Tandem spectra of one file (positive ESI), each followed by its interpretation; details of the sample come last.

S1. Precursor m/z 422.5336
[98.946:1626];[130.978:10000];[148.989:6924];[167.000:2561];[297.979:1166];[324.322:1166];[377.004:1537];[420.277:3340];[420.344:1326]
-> Reads as inorganic or metal-containing ion. RT = 325 s

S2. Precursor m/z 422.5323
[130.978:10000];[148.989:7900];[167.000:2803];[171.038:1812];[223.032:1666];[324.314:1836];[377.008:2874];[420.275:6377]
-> Reads as inorganic or metal-containing ion. RT = 326 s

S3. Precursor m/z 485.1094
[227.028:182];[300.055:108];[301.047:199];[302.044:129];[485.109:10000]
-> Reads as siloxane background ion. A better scan would help confirm this. RT = 350 s

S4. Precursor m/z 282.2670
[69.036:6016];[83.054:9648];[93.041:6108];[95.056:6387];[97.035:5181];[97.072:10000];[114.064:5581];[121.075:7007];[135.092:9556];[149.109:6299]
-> Formula: undetermined. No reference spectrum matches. RT = 360 s

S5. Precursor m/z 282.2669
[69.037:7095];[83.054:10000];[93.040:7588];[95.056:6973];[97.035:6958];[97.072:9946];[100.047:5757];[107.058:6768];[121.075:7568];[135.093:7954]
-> Formula: undetermined. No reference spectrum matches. RT = 361 s

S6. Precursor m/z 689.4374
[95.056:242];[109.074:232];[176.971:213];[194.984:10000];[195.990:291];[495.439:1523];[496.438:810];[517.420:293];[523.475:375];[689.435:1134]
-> Best ion formula, uncertain: C34H67NaO10P+. RT = 364 s.
Peak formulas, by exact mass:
- 689.435: C34H67NaO10P+ precursor
- 495.439: C29H60NaO4+

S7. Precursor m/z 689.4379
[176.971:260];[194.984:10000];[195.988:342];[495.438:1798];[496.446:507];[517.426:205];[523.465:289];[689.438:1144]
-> Best ion formula, uncertain: C34H67NaO10P+. RT = 367 s.
Peak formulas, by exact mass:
- 689.438: C34H67NaO10P+ precursor
- 495.438: C29H60NaO4+

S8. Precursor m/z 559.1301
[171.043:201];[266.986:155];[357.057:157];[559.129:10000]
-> Best ion formula, uncertain: C26H25ClN6NaO3S+. A better scan would help confirm this. RT = 369 s.
Candidates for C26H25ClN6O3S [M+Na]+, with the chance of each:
- N#CCCN(C1CCCC1)S(=O)(=O)c1ccc(Nc2ncc3c(n2)-c2ccc(Cl)cc2NC(=O)C3)cc1 (8%)
- [C-]#[N+]CCN(C1CCCC1)S(=O)(=O)c1ccc(Nc2ncc3c(n2)-c2ccc(Cl)cc2NC(=O)C3)cc1 (3%)
- something else (89%)

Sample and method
MS platform: impact HD
Run type: pooled QC
Data set: Human Skin Microbiome Isolates
Tags: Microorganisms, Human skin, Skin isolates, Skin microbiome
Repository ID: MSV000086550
